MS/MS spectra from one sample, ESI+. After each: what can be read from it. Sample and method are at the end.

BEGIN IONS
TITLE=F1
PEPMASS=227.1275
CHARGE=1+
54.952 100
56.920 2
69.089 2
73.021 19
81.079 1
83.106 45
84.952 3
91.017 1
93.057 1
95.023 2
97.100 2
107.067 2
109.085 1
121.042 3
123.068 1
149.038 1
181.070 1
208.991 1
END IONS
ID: The ion is C12H19O4+. This scan alone may not settle the call. Some main peaks are unassigned, so the spectrum may be mixed. Retention time: 3495 s.

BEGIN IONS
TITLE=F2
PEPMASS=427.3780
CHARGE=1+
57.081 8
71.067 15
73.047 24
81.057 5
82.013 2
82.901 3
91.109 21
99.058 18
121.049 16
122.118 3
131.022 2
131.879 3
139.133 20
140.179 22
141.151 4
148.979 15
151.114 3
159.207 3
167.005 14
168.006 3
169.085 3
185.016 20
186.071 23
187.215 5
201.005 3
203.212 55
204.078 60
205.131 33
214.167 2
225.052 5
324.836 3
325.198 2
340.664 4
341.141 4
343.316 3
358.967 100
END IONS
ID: The ion is C26H51O4+. This scan alone may not settle the call. Some main peaks are unassigned, so the spectrum may be mixed. Retention time: 3495 s.

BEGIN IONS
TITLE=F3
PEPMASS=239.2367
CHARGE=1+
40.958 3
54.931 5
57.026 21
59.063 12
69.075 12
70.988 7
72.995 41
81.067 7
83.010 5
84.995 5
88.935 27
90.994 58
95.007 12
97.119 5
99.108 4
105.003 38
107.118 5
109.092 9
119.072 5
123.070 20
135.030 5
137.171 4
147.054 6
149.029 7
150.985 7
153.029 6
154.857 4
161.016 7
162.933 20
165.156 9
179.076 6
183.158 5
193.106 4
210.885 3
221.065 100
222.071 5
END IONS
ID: Unassigned. Retention time: 3495 s.

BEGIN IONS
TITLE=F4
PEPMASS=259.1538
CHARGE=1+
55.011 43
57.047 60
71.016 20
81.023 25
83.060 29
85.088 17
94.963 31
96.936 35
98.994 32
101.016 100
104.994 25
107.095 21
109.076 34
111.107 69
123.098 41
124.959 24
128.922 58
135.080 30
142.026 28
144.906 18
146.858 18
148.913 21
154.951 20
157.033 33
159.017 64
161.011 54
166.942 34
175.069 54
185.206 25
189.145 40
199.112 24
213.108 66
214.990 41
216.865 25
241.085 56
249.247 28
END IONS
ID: No confident match or formula. Retention time: 3495 s.

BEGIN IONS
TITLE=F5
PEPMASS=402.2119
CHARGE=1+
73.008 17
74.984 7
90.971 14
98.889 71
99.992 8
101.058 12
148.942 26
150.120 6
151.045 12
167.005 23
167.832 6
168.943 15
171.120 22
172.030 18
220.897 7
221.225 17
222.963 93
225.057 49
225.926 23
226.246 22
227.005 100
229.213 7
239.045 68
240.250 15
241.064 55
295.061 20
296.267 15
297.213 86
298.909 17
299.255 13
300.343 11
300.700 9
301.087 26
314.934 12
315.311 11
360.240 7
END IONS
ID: Best ion formula, uncertain: C19H32NO8+. This scan alone may not settle the call. Some main peaks are unassigned, so the spectrum may be mixed. Retention time: 3496 s.

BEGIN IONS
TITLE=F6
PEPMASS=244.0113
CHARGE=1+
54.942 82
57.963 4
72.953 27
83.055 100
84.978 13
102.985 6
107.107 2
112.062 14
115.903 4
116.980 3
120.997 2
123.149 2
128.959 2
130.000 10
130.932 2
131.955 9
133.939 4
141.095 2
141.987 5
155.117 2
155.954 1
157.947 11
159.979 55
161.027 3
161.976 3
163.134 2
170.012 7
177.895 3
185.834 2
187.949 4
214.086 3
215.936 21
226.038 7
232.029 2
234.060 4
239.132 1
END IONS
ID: Reads as inorganic or metal-containing ion. Retention time: 3496 s.

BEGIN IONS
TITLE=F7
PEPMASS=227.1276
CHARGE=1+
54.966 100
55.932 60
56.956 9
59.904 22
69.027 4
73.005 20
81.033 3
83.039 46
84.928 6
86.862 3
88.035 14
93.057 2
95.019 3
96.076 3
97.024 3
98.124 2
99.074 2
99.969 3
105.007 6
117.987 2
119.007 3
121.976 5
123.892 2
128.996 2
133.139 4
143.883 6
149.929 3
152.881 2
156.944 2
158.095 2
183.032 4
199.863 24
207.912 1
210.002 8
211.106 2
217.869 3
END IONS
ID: The ion is C12H19O4+. This scan alone may not settle the call. Some main peaks are unassigned, so the spectrum may be mixed. Retention time: 3496 s.

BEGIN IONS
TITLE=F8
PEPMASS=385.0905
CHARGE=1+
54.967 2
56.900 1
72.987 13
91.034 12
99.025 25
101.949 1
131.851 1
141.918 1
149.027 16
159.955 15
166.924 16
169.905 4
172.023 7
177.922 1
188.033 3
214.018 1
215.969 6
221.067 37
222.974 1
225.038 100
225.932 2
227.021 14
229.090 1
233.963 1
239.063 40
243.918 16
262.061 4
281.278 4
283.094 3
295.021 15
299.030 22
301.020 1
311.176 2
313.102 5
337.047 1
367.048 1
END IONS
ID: Reads as siloxane background ion. This scan alone may not settle the call. Retention time: 3496 s.

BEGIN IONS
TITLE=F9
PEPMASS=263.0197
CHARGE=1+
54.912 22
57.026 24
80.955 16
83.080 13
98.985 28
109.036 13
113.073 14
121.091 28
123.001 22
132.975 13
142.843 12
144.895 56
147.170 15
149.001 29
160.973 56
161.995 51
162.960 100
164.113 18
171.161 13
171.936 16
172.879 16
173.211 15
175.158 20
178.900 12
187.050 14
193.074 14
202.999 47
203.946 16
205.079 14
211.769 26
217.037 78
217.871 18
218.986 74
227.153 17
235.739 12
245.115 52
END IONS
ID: Neutral losses: C3H9N to 203.946, C2H4O2 to 202.999. Retention time: 3496 s.

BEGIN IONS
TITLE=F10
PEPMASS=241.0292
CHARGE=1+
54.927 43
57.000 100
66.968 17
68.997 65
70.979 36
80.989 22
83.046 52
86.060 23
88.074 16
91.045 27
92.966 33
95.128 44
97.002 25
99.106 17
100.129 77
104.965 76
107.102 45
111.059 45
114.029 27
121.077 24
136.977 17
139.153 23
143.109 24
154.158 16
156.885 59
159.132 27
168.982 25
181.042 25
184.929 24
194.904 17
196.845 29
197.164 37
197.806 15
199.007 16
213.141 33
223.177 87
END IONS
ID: Unknown. Retention time: 3496 s.

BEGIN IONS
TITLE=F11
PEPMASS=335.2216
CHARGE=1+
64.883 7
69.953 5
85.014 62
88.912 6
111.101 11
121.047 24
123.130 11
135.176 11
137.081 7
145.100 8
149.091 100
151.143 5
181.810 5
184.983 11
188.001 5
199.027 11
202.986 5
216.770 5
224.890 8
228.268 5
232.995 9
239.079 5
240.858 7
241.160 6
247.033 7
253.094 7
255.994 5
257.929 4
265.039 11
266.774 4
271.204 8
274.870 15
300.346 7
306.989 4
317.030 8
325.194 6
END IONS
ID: Best ion formula, uncertain: C20H31O4+. Retention time: 3496 s.

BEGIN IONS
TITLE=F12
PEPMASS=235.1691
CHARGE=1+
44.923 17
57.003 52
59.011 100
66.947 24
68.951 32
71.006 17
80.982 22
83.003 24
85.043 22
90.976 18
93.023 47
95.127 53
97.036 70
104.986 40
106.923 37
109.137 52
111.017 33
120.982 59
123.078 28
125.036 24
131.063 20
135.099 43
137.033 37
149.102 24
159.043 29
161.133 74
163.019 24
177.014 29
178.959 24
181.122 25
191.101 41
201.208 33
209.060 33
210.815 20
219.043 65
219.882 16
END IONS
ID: Best ion formula, uncertain: C15H23O2+. Some main peaks are unassigned, so the spectrum may be mixed. Retention time: 3496 s.

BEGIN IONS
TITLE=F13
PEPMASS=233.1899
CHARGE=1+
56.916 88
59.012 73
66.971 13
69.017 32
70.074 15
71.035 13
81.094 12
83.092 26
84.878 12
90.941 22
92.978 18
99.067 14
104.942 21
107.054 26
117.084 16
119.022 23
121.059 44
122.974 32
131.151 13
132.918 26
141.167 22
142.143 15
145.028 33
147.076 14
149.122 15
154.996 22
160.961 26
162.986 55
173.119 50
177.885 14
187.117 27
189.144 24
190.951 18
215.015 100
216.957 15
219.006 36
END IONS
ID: Unassigned. Retention time: 3496 s.

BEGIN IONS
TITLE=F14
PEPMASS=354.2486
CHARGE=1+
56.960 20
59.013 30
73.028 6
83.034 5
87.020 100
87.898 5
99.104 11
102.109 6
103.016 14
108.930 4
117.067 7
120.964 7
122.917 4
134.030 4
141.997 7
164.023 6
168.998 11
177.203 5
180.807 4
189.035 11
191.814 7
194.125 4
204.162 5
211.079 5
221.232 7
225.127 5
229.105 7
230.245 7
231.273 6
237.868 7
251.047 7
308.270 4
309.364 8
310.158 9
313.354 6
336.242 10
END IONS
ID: Not annotated. Retention time: 3496 s.

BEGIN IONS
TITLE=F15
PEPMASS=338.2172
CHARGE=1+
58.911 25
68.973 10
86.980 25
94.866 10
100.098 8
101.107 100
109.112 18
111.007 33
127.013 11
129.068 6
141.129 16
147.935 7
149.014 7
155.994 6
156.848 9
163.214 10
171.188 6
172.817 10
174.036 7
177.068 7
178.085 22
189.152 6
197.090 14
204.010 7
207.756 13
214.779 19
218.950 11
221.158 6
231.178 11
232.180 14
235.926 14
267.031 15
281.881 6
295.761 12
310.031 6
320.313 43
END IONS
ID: Not annotated. Retention time: 3497 s.

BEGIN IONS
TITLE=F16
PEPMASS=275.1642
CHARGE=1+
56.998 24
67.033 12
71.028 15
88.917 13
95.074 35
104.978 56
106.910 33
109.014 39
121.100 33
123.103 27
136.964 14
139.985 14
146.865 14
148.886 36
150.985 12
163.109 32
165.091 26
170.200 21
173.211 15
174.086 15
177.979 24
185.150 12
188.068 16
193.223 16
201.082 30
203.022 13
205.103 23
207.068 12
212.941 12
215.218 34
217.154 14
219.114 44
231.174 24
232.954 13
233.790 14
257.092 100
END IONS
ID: Neutral losses: CO2 to 231.174. Retention time: 3497 s.

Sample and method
Source: Homo sapiens
Acquired on: Orbitrap Eclipse
This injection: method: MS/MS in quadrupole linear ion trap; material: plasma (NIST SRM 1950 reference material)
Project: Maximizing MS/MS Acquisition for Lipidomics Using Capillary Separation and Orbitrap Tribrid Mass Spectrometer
